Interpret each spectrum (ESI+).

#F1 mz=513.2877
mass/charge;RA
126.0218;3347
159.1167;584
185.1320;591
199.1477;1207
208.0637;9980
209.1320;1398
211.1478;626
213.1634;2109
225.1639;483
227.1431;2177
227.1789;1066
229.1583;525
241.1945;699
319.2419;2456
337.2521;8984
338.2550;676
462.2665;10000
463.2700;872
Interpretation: Ion formula C27H45O7S+; adduct and structure open. A better scan would help confirm this. Eluted at 4.2 min.

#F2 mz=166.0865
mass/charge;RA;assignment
95.0571;303;
103.0545;5938;C8H7+ loss of CH5NO2
104.0582;689;
120.0809;10000;C8H10N+ loss of CH2O2
121.0842;1449;
Interpretation: Likely formula C9H11NO2 ([M+H]+, ion C9H12NO2+). Eluted at 0.4 min.
Chance of each structure for C9H11NO2 [M+H]+: Phenylalanine, NC(Cc1ccccc1)C(=O)O 0.27; Atrolactamide, CC(O)(C(N)=O)c1ccccc1 0.03; none of these 0.70

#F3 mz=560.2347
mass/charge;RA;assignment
126.0222;5405;C2H8NO3S+
147.1177;1676;C11H15+
159.1159;3425;C12H15+
161.1329;3208;C12H17+
185.1326;2537;C14H17+
199.1481;6724;C15H19+
208.0653;6685;
209.1325;1450;C16H17+
211.1481;1990;C16H19+
213.1632;4409;C16H21+
227.1439;2242;C16H19O+
262.1097;1382;C11H20NO4S+
319.2428;3979;C24H31+
337.2526;6357;C24H33O+
338.2569;1594;
462.2675;10000;C26H40NO4S+ loss of H2O4S
463.2719;2656;
464.2763;1265;
Interpretation: Ion formula probably C26H42NO8S2+. Eluted at 3.8 min.

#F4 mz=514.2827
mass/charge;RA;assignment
126.0220;3408;C2H8NO3S+
157.1008;1244;C12H13+
159.1144;1108;
199.1465;1764;
208.0638;7246;C7H14NO4S+
209.1330;3298;C16H17+
211.1478;2308;C16H19+
213.1645;1774;C16H21+
227.1433;4019;C16H19O+
229.1613;1398;C13H25OS+
241.1943;1323;C18H25+
295.2428;1167;C22H31+
319.2405;3628;
335.2371;1902;C24H31O+ loss of C2H13NO6S
337.2525;7046;C24H33O+ loss of C2H11NO6S
338.2596;1421;C24H34O+•
462.2675;10000;
463.2693;1749;
Interpretation: Ion formula C26H44NO7S+; adduct and structure open. Class: Steroids and steroid derivatives. Eluted at 3.8 min.

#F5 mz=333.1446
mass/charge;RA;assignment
187.0939;699;
212.1034;707;
214.1048;495;
226.0744;1587;C13H10N2O2+•
227.0829;1946;
227.1184;1711;C14H15N2O+ loss of C3H6O4
228.1206;790;
237.1061;529;
238.0935;609;
239.0821;555;C14H11N2O2+ loss of C3H10O3
240.0900;1965;C14H12N2O2+•
241.0979;6494;C14H13N2O2+ loss of C3H8O3
242.1005;1342;
255.1119;10000;C15H15N2O2+ loss of C2H6O3
256.1165;2649;
283.1120;1879;
284.1138;881;
301.1204;1058;
Interpretation: Likely formula C17H20N2O5 ([M+H]+, ion C17H21N2O5+). Eluted at 3.6 min.

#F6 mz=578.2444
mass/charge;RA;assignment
126.0222;7017;C2H8NO3S+
145.1013;1958;C11H13+
159.1166;5015;C12H15+
161.1325;1509;C12H17+
185.1322;1724;C14H17+
199.1483;3447;C15H19+
208.0639;5098;C7H14NO4S+
209.1329;3574;C16H17+
211.1470;1993;
213.1635;2776;C16H21+
227.1436;6548;C16H19O+
227.1809;1954;
319.2419;6167;C24H31+
320.2436;1492;
337.2525;10000;C24H33O+
338.2551;2571;
462.2682;6982;C22H40NO9+ loss of C4H4S2
463.2725;2076;
Interpretation: Tentatively 3-Sulfocholyltaurine, CC(CCC(=O)NCCS(=O)(=O)O)C1CCC2C3C(O)CC4CC(OS(=O)(=O)O)CCC4(C)C3CC(O)C12C or a related isomer (C26H45NO10S2, [M+H-H2O]+). Class: Steroids and steroid derivatives. Eluted at 3.8 min.
Chance of each structure: 3-Sulfocholyltaurine, CC(CCC(=O)NCCS(=O)(=O)O)C1CCC2C3C(O)CC4CC(OS(=O)(=O)O)CCC4(C)C3CC(O)C12C as [M+H-H2O]+ 0.20; CC(CCC(=O)NCCS(=O)(=O)O)C1CCC2C3C(OS(=O)(=O)O)CC4CC(O)CCC4(C)C3CC(O)C12C as [M+H-H2O]+ 0.07; CC(CCC(=O)NCCS(=O)(=O)O)C1CCC2C3C(O)C=C4CC(OS(=O)(=O)O)CCC4(C)C3CCC12C as [M+H]+ 0.06; none of these 0.67

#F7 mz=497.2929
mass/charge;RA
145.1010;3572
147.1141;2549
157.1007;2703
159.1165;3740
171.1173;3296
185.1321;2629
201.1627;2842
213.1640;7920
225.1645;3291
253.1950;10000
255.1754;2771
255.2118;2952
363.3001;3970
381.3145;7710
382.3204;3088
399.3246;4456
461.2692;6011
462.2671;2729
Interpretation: Ion formula C27H45O6S+; adduct and structure open. Eluted at 4.4 min.

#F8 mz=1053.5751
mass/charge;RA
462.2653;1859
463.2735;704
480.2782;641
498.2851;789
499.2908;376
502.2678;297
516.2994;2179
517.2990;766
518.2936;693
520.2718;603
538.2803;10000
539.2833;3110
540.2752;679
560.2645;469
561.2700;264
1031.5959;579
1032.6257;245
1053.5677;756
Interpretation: Ion formula C52H90N2NaO14S2+; adduct and structure open. Much of the strong signal is not assigned to this ion. Eluted at 4.3 min.

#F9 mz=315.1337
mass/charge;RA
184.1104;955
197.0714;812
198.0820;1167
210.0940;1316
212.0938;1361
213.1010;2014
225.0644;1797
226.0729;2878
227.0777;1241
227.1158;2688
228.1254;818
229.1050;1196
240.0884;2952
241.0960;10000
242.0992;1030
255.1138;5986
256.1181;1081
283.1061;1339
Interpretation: Likely formula C17H18N2O4 ([M+H]+, ion C17H19N2O4+). Eluted at 4.1 min.

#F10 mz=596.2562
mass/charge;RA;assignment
126.0216;2568;C2H8NO3S+
185.1327;680;C14H17+
199.1480;1632;C15H19+
208.0642;4385;C7H14NO4S+
209.1325;2063;C16H17+
213.1644;1694;C16H21+
227.1435;3093;C16H19O+
227.1786;1770;C17H23+
228.1460;627;
241.1963;1107;
295.2448;615;C19H35S+
319.2414;2622;C24H31+
320.2441;1104;
337.2528;8945;C24H33O+
338.2549;2174;
462.2672;10000;
463.2710;2888;
464.2685;737;C22H42NO7S+ loss of C4H4O3S
Interpretation: Ion formula C26H46NO10S2+; adduct and structure open. Eluted at 3.6 min.

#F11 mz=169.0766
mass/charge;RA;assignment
115.0549;1587;C9H7+ loss of C2H2N2
116.0565;497;
142.0638;334;
169.0764;10000;C11H9N2+ (precursor)
Interpretation: [M+H]+ of C11H8N2; best candidate, uncertain: Norharman, c1ccc2c(c1)[nH]c1cnccc12. Eluted at 2.5 min.
Chance of each structure for C11H8N2 [M+H]+: Norharman, c1ccc2c(c1)[nH]c1cnccc12 0.53; 5-Carboline, c1ccc2c(c1)[nH]c1ccncc12 0.04; none of these 0.43

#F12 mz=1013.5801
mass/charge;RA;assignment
126.0232;210;
208.0647;1539;C7H14NO4S+
337.2530;2296;C24H33O+
338.2556;540;
462.2667;10000;C26H40NO4S+
463.2694;3169;
464.2697;864;
480.2791;2043;
481.2850;630;
498.2877;2084;C26H44NO6S+
499.2910;707;
516.2982;2822;C26H46NO7S+
517.3002;1013;
Interpretation: Ion formula probably C52H89N2O13S2+. Another ion of the same compound would help confirm this. Eluted at 4.2 min.

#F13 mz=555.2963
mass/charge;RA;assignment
126.0222;886;
213.1639;1104;C16H21+
251.1810;809;C14H28NaS+
253.1943;1445;C19H25+
377.2792;907;
393.2815;801;C24H41O2S+ loss of C3H7NaO6
395.2913;2001;
439.3178;2487;
457.3290;6182;C27H46NaO4+ loss of H2O4S
458.3268;1952;
460.4135;1072;
473.3234;804;C27H46NaO5+ loss of H2O3S
475.3387;10000;C27H48NaO5+ loss of SO3
476.3429;2715;
500.2813;1550;C26H44O7S+•
502.2908;866;
518.2941;1349;
520.3038;998;
Interpretation: Likely formula C27H48O8S ([M+Na]+, ion C27H48NaO8S+). Class: Steroids and steroid derivatives. Eluted at 4.4 min.

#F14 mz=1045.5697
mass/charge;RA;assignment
335.2368;3708;
336.2402;1445;
460.2513;10000;C26H38NO4S+
461.2531;2476;
462.2553;862;
478.2629;6777;
479.2659;1969;
480.2670;946;
496.2729;7329;C26H42NO6S+
497.2763;1802;
514.2822;8184;
515.2874;2238;
516.2870;631;
532.2933;8984;
533.2963;2323;
534.2974;773;
536.2632;719;
1045.5706;534;C52H89N2O15S2+ (precursor)
Interpretation: Ion formula probably C52H89N2O15S2+. Another ion of the same compound would help confirm this. Eluted at 3.9 min.

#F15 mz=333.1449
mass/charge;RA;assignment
199.1255;568;
210.0918;767;C14H12NO+ loss of C3H9NO4
211.0872;825;C13H11N2O+ loss of C4H10O4
212.0952;597;
213.0756;777;C10H13O5+ loss of C7H8N2
214.1073;631;C10H16NO4+ loss of C7H5NO
227.0843;990;
227.1175;4446;C14H15N2O+ loss of C3H6O4
229.0917;869;
238.0882;539;
239.0813;539;C14H11N2O2+ loss of C3H10O3
240.0881;2272;
241.0977;2883;C14H13N2O2+ loss of C3H8O3
242.1010;626;
255.1130;10000;C15H15N2O2+ loss of C2H6O3
256.1133;1670;
283.1074;558;C16H15N2O3+ loss of CH6O2
301.1205;699;
Interpretation: Likely formula C17H20N2O5 ([M+H]+, ion C17H21N2O5+). Eluted at 3.4 min.

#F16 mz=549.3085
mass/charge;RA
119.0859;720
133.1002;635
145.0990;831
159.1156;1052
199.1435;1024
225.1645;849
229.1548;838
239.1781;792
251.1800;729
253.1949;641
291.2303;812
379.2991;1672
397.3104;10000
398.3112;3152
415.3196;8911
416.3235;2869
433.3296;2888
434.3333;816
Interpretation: Ion formula C27H49O9S+; adduct and structure open. A better scan would help confirm this. Much of the strong signal is not assigned to this ion. Eluted at 4.2 min.

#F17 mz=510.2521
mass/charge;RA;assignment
126.0212;3440;C2H8NO3S+
173.0953;3450;C12H13O+
208.0630;2394;C7H14NO4S+
209.1331;1802;C16H17+
213.1270;1447;C15H17O+
225.1292;3145;
227.1420;1835;C16H19O+
237.1293;1481;
239.1435;1476;C17H19O+
291.1727;1175;
321.2209;1187;C23H29O+ loss of C3H11NO6S
331.2065;5132;C24H27O+ loss of C2H13NO6S
332.2068;1147;
349.2155;10000;C24H29O2+ loss of C2H11NO5S
350.2195;2156;
367.2289;1154;C21H35O3S+ loss of C5H5NO4
474.2299;3872;C26H36NO5S+ loss of 2 H2O
475.2349;1272;
Interpretation: Likely formula C26H39NO7S ([M+H]+, ion C26H40NO7S+). Class: Steroids and steroid derivatives. Eluted at 3.8 min.
Chance of each structure for C26H39NO7S [M+H]+: CC(CCC(=O)NCCS(=O)(=O)O)C1CCC2C3C(O)CC4=CC(=O)C=CC4(C)C3CC(O)C12C (in silico) 0.17; none of these 0.83

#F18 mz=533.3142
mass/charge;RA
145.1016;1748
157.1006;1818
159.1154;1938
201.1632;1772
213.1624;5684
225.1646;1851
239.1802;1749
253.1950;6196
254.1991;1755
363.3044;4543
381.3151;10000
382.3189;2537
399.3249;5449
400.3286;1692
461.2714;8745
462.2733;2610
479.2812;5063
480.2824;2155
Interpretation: Ion formula C27H49O8S+; adduct and structure open. Eluted at 4.4 min.

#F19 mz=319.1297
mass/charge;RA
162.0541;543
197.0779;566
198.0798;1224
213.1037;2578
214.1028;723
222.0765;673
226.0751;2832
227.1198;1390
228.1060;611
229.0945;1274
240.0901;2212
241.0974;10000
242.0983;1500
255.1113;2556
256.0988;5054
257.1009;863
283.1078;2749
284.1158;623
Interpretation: Ion formula probably C16H19N2O5+. Another ion of the same compound would help confirm this. Eluted at 3.3 min.

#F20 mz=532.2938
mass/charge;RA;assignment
126.0215;3748;C2H8NO3S+
197.1328;4519;C15H17+
199.1475;2155;C15H19+
208.0643;5640;C7H14NO4S+
209.1325;3806;C16H17+
211.1500;2729;
227.1423;3381;C16H19O+
317.2249;5479;
333.2216;4729;C24H29O+ loss of C2H17NO7S
335.2356;10000;
336.2366;2461;
351.2327;6265;C24H31O2+ loss of C2H15NO6S
352.2368;2573;
353.2471;3596;C24H33O2+ loss of C2H13NO6S
460.2527;6733;C26H38NO4S+ loss of H8O4
461.2540;2783;
462.2625;2396;
478.2564;2844;
Interpretation: Likely formula C26H45NO8S ([M+H]+, ion C26H46NO8S+). Class: Steroids and steroid derivatives. Eluted at 3.8 min.
Chance of each structure for C26H45NO8S [M+H]+: CC(CCC(=O)NCCS(=O)(=O)O)C1CCC2(O)C3C(O)CC4CC(O)CC(O)C4(C)C3CCC12C 0.04; CC(CCC(=O)NCCS(=O)(=O)O)C1CCC2C3C(O)C(O)C4CC(O)CCC4(C)C3CC(O)C12C (in silico) 0.03; CC(CCC(=O)NCCS(=O)(=O)O)C1CCC2C3C(O)CC4CC(O)CC(O)C4(C)C3CC(O)C12C (in silico) 0.03; none of these 0.90

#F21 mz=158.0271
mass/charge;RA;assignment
96.0464;206;
112.0223;1982;C5H6NS+ loss of CH2O2
113.0090;209;
113.0297;10000;
114.0342;1199;
115.0267;285;
140.0180;1141;
158.0270;5454;C6H8NO2S+ (precursor)
Interpretation: Ion formula probably C6H8NO2S+. The call may need more than this one scan. Eluted at 0.6 min.
Chance of each structure for C6H7NO2S [M+H]+: Cc1ncsc1CC(=O)O 0.39; none of these 0.61

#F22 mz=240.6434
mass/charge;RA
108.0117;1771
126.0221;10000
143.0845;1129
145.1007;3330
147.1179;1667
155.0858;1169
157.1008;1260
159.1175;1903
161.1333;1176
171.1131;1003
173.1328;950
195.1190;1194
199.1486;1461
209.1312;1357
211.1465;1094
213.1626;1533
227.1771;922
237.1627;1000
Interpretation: Formula: undetermined. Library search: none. Eluted at 4.2 min.

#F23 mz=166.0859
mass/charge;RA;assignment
103.0544;6592;C8H7+ loss of CH5NO2
104.0461;517;
104.0585;1053;
119.0707;517;
120.0812;10000;C8H10N+ phenylalanine immonium
121.0848;1526;
122.0967;436;C8H12N+ loss of CO2
126.0544;486;C6H8NO2+ loss of C3H4
149.1043;449;
Interpretation: Likely Phenylalanine, NC(Cc1ccccc1)C(=O)O (C9H11NO2, [M+H]+). Class: Carboxylic acids and derivatives. Eluted at 0.4 min.
Chance of each structure for C9H11NO2 [M+H]+: Phenylalanine, NC(Cc1ccccc1)C(=O)O 0.86; none of these 0.14

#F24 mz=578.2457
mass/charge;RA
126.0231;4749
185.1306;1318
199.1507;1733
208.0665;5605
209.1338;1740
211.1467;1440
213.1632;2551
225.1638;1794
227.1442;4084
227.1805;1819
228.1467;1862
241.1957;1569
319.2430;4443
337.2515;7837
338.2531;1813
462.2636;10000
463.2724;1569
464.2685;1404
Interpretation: Tentatively 3-Sulfocholyltaurine, CC(CCC(=O)NCCS(=O)(=O)O)C1CCC2C3C(O)CC4CC(OS(=O)(=O)O)CCC4(C)C3CC(O)C12C or a related isomer (C26H45NO10S2, [M+H-H2O]+). Eluted at 3.6 min.

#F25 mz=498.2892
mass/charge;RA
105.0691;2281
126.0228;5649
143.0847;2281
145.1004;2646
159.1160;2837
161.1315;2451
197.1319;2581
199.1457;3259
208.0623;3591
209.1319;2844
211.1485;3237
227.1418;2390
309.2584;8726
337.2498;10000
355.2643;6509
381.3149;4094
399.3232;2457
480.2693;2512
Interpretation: Ion formula probably C26H44NO6S+. Eluted at 4.4 min.

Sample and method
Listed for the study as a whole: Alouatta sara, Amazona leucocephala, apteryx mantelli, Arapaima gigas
Mass spectrometer: maXis
Extract: methanol (100%)
Method: positive ESI, C18, maXis qTOF
Material: gall bladder
Order: charadriiformes
Project: BileAcid - AnimalExtracts 88 positive
MassIVE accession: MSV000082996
